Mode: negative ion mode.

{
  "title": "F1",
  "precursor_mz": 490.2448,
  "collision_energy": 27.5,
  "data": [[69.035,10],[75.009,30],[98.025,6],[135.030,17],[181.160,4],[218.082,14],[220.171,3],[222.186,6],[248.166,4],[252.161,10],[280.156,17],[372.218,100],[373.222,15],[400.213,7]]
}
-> Best ion formula, uncertain: C26H36NO8-.
Peak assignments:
69.035 C4H5O-
75.009 C2H3O3-
98.025 C4H4NO2-
135.030 C4H7O5-
218.082 C12H12NO3-
222.186 C14H24NO-
248.166 C15H22NO2-
252.161 C14H22NO3-
280.156 C15H22NO4-
372.218 C22H30NO4-
400.213 C23H30NO5- (C3H6O3 lost)

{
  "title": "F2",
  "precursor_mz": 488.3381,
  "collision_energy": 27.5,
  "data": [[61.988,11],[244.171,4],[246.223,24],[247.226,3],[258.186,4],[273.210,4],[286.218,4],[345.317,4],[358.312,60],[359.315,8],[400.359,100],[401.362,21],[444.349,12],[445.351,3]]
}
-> Best ion formula, uncertain: C29H46NO5-.
Peak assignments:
246.223 C17H28N-
258.186 C17H24NO-
345.317 C24H41O-
358.312 C24H40NO-
400.359 C27H46NO- (C2O4 lost)
444.349 C28H46NO3- (CO2 lost)

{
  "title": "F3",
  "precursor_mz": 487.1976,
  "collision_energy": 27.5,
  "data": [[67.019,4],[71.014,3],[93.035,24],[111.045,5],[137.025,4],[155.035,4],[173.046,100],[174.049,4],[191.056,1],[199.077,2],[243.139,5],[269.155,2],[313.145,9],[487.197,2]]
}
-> Formula candidates: C26H31O9-, score 0.87. Top candidate: [M-H]- of C26H32O9. Assuming C26H31O9-: main product ions: 313.145 C19H21O4-, 243.139 C16H19O2-, 173.046 C7H9O5-, 111.045 C6H7O2-, 93.035 C6H5O-.

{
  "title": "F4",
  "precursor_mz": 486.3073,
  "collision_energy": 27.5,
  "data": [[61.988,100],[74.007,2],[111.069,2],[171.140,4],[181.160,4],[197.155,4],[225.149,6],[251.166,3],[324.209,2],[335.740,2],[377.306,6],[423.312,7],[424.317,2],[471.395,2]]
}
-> Best ion formula, uncertain: C25H44NO8-.
Peak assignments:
181.160 C12H21O-
225.149 C13H21O3-
377.306 C24H41O3-

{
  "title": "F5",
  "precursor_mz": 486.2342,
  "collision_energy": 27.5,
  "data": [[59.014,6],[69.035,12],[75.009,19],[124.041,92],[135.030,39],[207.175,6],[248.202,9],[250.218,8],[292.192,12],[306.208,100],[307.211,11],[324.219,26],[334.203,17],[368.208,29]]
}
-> Formula candidates: C23H36NO10-, score 0.86; C24H40NO5S2-, score 0.13. Top candidate: [M-H]- of C23H37NO10. Assuming C23H36NO10-: fragment formulas: 368.208 C19H30NO6-, 334.203 C19H28NO4-, 324.219 C18H30NO4-, 306.208 C18H28NO3-, 292.192 C17H26NO3-, 250.218 C16H28NO-, 248.202 C16H26NO-, 207.175 C14H23O-, 135.030 C4H7O5-, 124.041 C6H6NO2-, 75.009 C2H3O3-, 69.035 C4H5O-, 59.014 C2H3O2-.

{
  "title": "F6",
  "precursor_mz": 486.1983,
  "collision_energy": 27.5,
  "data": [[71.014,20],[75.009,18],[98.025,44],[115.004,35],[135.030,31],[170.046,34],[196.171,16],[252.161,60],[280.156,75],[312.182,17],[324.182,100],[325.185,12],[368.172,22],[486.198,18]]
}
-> Formula candidates: C22H32NO11-, score 0.78. Top candidate: [M-H]- of C22H33NO11. Assuming C22H32NO11-: main product ions: 368.172 C18H26NO7-, 324.182 C17H26NO5-, 312.182 C16H26NO5-, 280.156 C15H22NO4-, 252.161 C14H22NO3-, 196.171 C12H22NO-, 170.046 C7H8NO4-, 135.030 C4H7O5-, 115.004 C4H3O4-, 98.025 C4H4NO2-, 75.009 C2H3O3-, 71.014 C3H3O2-.

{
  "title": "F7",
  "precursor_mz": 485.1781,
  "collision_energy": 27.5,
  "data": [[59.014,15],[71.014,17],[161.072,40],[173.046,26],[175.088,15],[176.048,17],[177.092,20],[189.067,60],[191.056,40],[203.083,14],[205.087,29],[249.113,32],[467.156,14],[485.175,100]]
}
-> Losses from the precursor: C12H20O10 to 161.072. Fragments with one fitting formula: 71.014 C3H3O2-, 59.014 C2H3O2-. Formula candidates: C21H29N2O11-, score 0.15.

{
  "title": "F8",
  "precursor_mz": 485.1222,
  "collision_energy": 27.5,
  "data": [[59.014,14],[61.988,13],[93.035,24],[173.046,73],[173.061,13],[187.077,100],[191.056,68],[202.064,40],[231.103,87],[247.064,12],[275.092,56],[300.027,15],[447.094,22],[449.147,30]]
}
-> Best ion formula, uncertain: C22H26ClO10-.
Peak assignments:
59.014 C2H3O2-
93.035 C6H5O-
173.046 C7H9O5-
173.061 C11H9O2-
187.077 C12H11O2-
191.056 C7H11O6-
202.064 C12H10O3-•
231.103 C14H15O3-
275.092 C15H15O5-
449.147 C22H25O10- (HCl lost)

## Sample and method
Species named by the depositors: Houttuynia cordata
MS platform: Q Exactive
Study: Reference metabolome of Houttuynia cordata, several tissues, redundant spectra removed
